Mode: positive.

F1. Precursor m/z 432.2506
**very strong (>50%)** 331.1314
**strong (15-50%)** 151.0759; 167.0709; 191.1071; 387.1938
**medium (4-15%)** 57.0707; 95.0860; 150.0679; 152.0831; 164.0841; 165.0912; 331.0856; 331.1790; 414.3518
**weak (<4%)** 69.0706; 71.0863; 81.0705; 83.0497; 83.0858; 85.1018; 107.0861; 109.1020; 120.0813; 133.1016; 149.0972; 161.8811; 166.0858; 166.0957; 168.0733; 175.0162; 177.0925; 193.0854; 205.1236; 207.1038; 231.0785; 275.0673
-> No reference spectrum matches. Formula candidates: C21H39NO6P+ (84% of fragment height). Losses from the precursor: C2H7N to 387.1938. Small ions: 95.0860 C7H11+, 57.0707 C4H9+. RT = 13.2 min

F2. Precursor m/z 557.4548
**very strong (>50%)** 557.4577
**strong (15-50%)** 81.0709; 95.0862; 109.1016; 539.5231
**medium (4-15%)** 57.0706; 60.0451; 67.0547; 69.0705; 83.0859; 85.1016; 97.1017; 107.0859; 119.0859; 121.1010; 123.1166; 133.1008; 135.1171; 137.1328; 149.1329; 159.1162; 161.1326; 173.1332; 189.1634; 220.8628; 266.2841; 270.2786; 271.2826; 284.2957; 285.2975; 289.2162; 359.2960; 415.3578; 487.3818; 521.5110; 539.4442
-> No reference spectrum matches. Formula: undetermined. Small ions: 173.1332 C13H17+, 149.1329 C11H17+, 137.1328 C10H17+, 135.1171 C10H15+, 119.0859 C9H11+, 109.1016 C8H13+, 107.0859 C8H11+, 97.1017 C7H13+, 95.0862 C7H11+, 85.1016 C6H13+, 83.0859 C6H11+, 69.0705 C5H9+, 67.0547 C5H7+, 60.0451 C2H6NO+, 57.0706 C4H9+. RT = 13.2 min

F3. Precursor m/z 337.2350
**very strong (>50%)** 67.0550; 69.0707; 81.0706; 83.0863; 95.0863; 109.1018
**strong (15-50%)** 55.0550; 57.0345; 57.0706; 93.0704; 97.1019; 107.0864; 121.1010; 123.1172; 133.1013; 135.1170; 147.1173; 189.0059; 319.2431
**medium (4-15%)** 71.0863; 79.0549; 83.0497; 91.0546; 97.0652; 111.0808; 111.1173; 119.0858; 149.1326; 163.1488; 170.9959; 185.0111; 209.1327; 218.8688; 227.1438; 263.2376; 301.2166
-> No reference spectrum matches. Formula candidates: C18H34NaO4+ (83% of fragment height). Losses from the precursor: 2 H2O to 301.2166. Small ions: 135.1170 C10H15+, 133.1013 C10H13+, 123.1172 C9H15+, 119.0858 C9H11+, 111.1173 C8H15+, 111.0808 C7H11O+, 109.1018 C8H13+, 107.0864 C8H11+, 97.1019 C7H13+, 97.0652 C6H9O+, 95.0863 C7H11+, 93.0704 C7H9+, 91.0546 C7H7+, 83.0863 C6H11+, 83.0497 C5H7O+, 81.0706 C6H9+, 79.0549 C6H7+, 71.0863 C5H11+, 69.0707 C5H9+, 67.0550 C5H7+, 57.0706 C4H9+, 55.0550 C4H7+. RT = 13.2 min

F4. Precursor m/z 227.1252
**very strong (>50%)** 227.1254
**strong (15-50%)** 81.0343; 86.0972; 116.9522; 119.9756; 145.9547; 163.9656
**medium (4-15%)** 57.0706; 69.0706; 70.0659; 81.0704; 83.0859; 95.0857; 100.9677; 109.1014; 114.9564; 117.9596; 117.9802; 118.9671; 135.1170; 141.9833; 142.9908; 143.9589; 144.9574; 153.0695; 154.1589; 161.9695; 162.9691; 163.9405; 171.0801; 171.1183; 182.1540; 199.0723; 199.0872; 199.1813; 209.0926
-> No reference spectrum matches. Formula: undetermined. Small ions: 83.0859 C6H11+, 69.0706 C5H9+, 57.0706 C4H9+. RT = 13.2 min

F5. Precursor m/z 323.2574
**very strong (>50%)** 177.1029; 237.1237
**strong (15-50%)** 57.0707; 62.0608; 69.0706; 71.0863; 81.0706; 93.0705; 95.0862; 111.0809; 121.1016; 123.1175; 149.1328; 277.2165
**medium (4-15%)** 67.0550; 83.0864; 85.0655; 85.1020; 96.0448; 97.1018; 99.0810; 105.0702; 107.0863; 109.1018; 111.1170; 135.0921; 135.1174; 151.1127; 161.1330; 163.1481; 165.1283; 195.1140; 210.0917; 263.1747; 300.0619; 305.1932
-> Composition C20H35O3+; not identified further. Confidence 0.98. RT = 13.2 min.
Fragment ions: m/z 57.0707 C4H9+ | m/z 67.0550 C5H7+ | m/z 69.0706 C5H9+ | m/z 71.0863 C5H11+ | m/z 81.0706 C6H9+ | m/z 83.0864 C6H11+ | m/z 85.0655 C5H9O+ | m/z 85.1020 C6H13+ | m/z 93.0705 C7H9+ | m/z 95.0862 C7H11+ | m/z 97.1018 C7H13+ | m/z 99.0810 C6H11O+ | m/z 105.0702 C8H9+ | m/z 107.0863 C8H11+ | m/z 109.1018 C8H13+ | m/z 111.0809 C7H11O+ | m/z 111.1170 C8H15+ | m/z 121.1016 C9H13+ | m/z 123.1175 C9H15+ | m/z 135.1174 C10H15+ loss of C10H20O3 | m/z 149.1328 C11H17+ loss of C9H18O3 | m/z 151.1127 C10H15O+ loss of C10H20O2 | m/z 161.1330 C12H17+ loss of C8H18O3 | m/z 163.1481 C12H19+ loss of C8H16O3 | m/z 165.1283 C11H17O+ loss of C9H18O2 | m/z 277.2165 C18H29O2+ loss of C2H6O

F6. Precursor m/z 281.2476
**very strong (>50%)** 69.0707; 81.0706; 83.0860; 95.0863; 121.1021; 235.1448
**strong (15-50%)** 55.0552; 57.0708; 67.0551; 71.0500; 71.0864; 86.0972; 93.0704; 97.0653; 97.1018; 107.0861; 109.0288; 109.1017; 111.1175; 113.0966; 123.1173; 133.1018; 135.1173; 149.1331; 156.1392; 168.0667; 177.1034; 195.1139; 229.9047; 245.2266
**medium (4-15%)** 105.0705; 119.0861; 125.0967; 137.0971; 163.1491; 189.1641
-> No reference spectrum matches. Formula: undetermined. Losses from the precursor: 2 H2O to 245.2266. Small ions: 163.1491 C12H19+, 149.1331 C11H17+, 137.0971 C9H13O+, 135.1173 C10H15+, 125.0967 C8H13O+, 123.1173 C9H15+, 121.1021 C9H13+, 113.0966 C7H13O+, 111.1175 C8H15+, 109.1017 C8H13+, 107.0861 C8H11+, 97.1018 C7H13+, 97.0653 C6H9O+, 95.0863 C7H11+, 93.0704 C7H9+, 83.0860 C6H11+, 81.0706 C6H9+, 71.0864 C5H11+, 71.0500 C4H7O+, 69.0707 C5H9+, 67.0551 C5H7+. RT = 13.2 min

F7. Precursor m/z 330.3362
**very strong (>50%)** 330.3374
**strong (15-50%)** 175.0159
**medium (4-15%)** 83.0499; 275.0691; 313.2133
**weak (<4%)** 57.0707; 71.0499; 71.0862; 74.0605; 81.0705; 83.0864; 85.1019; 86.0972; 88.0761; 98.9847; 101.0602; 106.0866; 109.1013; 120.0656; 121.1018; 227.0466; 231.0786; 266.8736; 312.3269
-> Ion formula probably C20H44NO2+. Another ion of the same compound would help confirm this. RT = 13.2 min

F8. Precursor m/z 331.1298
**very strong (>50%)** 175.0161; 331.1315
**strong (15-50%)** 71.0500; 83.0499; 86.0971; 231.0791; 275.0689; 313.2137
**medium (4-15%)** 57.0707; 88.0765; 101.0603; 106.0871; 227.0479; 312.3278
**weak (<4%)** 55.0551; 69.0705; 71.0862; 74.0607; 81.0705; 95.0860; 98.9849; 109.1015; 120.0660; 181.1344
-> Ion formula probably C12H24N2NaO5S+. This spectrum alone may not be enough to confirm it. Confidence 0.61. RT = 13.2 min.
Fragment ions: m/z 57.0707 C4H9+ | m/z 71.0500 C4H7O+ | m/z 83.0499 C5H7O+ | m/z 86.0971 C5H12N+ | m/z 88.0765 C4H10NO+ | m/z 101.0603 C5H9O2+ | m/z 106.0871 C4H12NO2+ | m/z 227.0479 C7H12N2NaO3S+ loss of C5H12O2 | m/z 231.0791 C7H16N2NaO3S+ loss of C5H8O2 | m/z 275.0689 C8H16N2NaO5S+ loss of C4H8 | m/z 331.1315 precursor

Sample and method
Source given for the study: cereal vinegar sediment (food)
Instrument: Q Exactive HF-X
This injection: method: positive mode, HSS T3, Q Exactive HF-X; material: cereal vinegar sediment; extract: 80% methanol
Title: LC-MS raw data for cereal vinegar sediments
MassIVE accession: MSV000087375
